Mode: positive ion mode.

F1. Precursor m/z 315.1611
149.0604[1000](C9H9O2+ loss of C10H14O2) 150.0616[197] 105.0313[146] 117.0708[69](C9H9+ loss of C10H14O4) 159.0034[67] 292.2749[67] 289.1328[65] 187.0733[63] 94.9199[51] 249.1808[49] 147.0471[47] 177.0184[47](C9H5O4+ loss of C10H18) 252.9819[47] 199.1466[45] 216.8208[45] 247.0259[45] 285.9475[45] 309.8847[43] 272.9056[36] 170.9988[34] 106.9593[32] 265.0908[32]
Result: C19H23O4+; most likely C19H22O4 as [M+H]+. No structure assigned. A better scan would help confirm this. Observed at 258 s.

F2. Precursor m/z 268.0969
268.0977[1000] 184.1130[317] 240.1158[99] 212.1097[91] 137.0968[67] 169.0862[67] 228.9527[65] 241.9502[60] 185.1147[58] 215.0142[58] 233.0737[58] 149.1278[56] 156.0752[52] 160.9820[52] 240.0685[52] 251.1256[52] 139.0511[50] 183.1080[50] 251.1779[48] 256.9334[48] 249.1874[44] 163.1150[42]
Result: Best ion formula, uncertain: C16H14NO3+. Observed at 267 s.

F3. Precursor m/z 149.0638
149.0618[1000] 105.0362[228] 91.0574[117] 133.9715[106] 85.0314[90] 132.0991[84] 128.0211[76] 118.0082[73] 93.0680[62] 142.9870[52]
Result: Best ion formula, uncertain: C6H13O2S+. A better scan would help confirm this. Observed at 277 s.

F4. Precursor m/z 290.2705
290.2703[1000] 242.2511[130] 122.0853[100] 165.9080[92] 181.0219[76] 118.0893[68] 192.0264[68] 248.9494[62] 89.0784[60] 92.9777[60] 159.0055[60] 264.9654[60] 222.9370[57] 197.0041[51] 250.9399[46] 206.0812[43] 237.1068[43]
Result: Best ion formula, uncertain: C16H36NO3+. A better scan would help confirm this. Observed at 281 s.

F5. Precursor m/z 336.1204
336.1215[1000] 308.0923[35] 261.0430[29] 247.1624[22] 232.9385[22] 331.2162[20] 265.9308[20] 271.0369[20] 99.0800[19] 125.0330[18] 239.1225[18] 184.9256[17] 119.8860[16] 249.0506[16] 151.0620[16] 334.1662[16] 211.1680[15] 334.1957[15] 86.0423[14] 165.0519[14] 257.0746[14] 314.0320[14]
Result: Composition C18H19NNaO4+; not identified further. Another ion of the same compound would help confirm this. Observed at 288 s.

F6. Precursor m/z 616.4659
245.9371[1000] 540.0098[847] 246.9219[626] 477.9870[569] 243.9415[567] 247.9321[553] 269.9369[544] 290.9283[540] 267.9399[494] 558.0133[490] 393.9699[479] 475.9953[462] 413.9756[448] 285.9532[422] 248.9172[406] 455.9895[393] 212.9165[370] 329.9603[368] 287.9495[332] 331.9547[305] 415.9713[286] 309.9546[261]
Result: Best ion formula, uncertain: C30H66NO11+. A better scan would help confirm this. Much of the strong signal is not assigned to this ion. Observed at 289 s.

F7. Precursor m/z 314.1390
268.0975[1000](C16H14NO3+ loss of C2H6O) 269.1006[188] 184.1126[152](C13H14N+ loss of C5H6O4) 212.1075[121](C14H14NO+ loss of C4H6O3) 286.1082[103](C16H16NO4+ loss of C2H4) 314.1382[34](C18H20NO4+ (precursor)) 185.1163[30] 149.0592[29]
Result: [M+H]+ of C18H19NO4, probably Coumarin 314, CCOC(=O)c1cc2cc3c4c(c2oc1=O)CCCN4CCC3. Class: Coumarins and derivatives. Observed at 289 s.
Possible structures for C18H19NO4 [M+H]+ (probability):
- 89% Coumarin 314, CCOC(=O)c1cc2cc3c4c(c2oc1=O)CCCN4CCC3
- 11% something else

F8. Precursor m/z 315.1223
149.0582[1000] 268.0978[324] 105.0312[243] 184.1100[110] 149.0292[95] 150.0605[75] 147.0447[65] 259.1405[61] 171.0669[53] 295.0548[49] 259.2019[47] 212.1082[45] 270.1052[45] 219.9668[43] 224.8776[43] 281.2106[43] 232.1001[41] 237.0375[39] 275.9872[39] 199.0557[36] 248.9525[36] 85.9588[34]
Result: Best ion formula, uncertain: C18H19O5+. Much of the strong signal is not assigned to this ion. Observed at 302 s.

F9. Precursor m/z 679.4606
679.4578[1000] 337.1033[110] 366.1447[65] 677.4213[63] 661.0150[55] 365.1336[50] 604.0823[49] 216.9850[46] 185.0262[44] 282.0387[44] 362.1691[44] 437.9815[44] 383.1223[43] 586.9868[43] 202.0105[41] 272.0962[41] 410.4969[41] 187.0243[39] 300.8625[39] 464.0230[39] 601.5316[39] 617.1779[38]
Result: Best ion formula, uncertain: C33H68NaO12+. Another ion of the same compound would help confirm this. Observed at 305 s.

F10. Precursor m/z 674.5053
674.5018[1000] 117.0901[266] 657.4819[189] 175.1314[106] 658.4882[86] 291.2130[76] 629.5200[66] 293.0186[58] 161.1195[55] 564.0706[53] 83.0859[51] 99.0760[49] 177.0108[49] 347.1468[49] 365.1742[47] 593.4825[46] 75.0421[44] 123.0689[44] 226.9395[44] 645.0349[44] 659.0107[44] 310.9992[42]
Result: Best ion formula, uncertain: C33H72NO12+. A better scan would help confirm this. Observed at 308 s.

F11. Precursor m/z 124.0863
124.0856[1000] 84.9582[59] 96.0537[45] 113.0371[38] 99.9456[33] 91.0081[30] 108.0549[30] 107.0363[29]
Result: Best ion formula, uncertain: C6H10N3+. A better scan would help confirm this. Observed at 318 s.

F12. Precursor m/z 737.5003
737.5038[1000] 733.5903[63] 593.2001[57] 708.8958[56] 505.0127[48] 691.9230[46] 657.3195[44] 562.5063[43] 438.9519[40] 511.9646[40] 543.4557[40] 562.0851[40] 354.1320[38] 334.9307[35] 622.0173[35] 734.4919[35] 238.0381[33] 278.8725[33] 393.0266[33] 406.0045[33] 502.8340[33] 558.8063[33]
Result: Composition C36H74NaO13+; not identified further. Another ion of the same compound would help confirm this. Observed at 322 s.

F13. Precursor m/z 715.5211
117.0897[1000] 175.1315[729](C9H19O3+) 233.1734[429](C12H25O4+) 715.5184[306](C36H75O13+ (precursor)) 291.2163[255](C15H31O5+) 407.3072[179] 425.3110[158](C21H45O8+) 465.3326[158] 349.2609[111](C18H37O6+) 118.0915[109] 176.1338[104] 292.2216[95] 586.9572[95] 291.0956[79] 367.2678[77](C18H39O7+) 523.4097[77] 159.1323[74] 692.0970[74] 164.9378[70] 115.0732[63] 327.9904[63] 83.0590[60]
Result: Composition C36H75O13+; not identified further. A better scan would help confirm this. Observed at 325 s.

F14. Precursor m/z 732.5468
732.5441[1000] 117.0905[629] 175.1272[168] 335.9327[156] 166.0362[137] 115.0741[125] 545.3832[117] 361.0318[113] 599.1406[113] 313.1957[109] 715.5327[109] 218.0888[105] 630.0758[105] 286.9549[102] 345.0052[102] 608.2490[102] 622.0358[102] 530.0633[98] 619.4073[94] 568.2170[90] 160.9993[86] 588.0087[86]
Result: Best ion formula, uncertain: C36H78NO13+. Observed at 325 s.

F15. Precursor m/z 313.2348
149.0591[1000](C9H9O2+ loss of C9H24O2) 313.2356[789](C18H33O4+ (precursor)) 268.1000[146] 105.0315[140] 263.0695[107] 91.0540[101](C7H7+) 253.0896[101] 195.0379[95] 311.2705[92] 179.0173[89] 212.1095[86] 124.0783[83] 280.2354[83] 217.1236[80] 258.9834[80] 261.1184[80] 295.2354[80] 243.2192[74] 251.9200[74] 150.0609[71] 147.1186[68] 215.0387[68]
Result: C18H33O4+; most likely C18H32O4 as [M+H]+. No structure assigned. A better scan would help confirm this. Observed at 327 s.

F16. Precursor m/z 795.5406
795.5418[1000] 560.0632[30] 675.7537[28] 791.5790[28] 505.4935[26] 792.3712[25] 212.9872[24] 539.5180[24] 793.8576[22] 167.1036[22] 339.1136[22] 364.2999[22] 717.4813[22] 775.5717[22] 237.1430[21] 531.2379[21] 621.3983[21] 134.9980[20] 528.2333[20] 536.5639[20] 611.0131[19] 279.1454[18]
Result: Best ion formula, uncertain: C39H80NaO14+. Another ion of the same compound would help confirm this. Observed at 339 s.

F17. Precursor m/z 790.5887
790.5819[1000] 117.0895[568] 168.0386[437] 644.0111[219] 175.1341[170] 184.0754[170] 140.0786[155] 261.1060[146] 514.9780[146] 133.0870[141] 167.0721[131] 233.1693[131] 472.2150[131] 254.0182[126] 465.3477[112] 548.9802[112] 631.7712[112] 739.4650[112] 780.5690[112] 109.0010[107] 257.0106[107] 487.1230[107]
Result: Best ion formula, uncertain: C39H84NO14+. Another ion of the same compound would help confirm this. Observed at 341 s.

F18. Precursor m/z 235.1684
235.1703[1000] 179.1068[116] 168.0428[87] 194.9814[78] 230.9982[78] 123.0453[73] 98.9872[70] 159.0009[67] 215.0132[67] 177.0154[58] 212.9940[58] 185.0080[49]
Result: Best ion formula, uncertain: C15H23O2+. A better scan would help confirm this. Observed at 344 s.

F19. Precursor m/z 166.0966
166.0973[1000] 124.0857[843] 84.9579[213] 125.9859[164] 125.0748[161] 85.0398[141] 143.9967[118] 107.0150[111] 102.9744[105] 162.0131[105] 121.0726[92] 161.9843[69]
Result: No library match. No formula scored well. Losses from the precursor: C2H2O to 124.0857. Fragments with one fitting formula: 85.0398 C3H5N2O+. Observed at 345 s.

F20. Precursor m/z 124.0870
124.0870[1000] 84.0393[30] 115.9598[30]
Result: Best ion formula, uncertain: C6H10N3+. A better scan would help confirm this. Observed at 349 s.

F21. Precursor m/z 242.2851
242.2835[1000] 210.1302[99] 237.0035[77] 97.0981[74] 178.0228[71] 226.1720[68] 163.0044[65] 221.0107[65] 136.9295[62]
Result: Best ion formula, uncertain: C16H36N+. Observed at 351 s.

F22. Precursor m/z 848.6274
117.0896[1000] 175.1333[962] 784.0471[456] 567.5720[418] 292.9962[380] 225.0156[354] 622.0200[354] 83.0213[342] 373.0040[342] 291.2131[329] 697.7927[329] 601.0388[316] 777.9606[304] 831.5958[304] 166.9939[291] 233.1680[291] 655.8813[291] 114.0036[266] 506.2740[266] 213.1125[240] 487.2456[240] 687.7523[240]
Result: Best ion formula, uncertain: C42H90NO15+. Another ion of the same compound would help confirm this. Observed at 355 s.

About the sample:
Acquired on: impact
Sample metadata: run type: standard; method: C18 reverse phase, ESI positive, Maxis Impact HD
Study: Malawi Legume Study
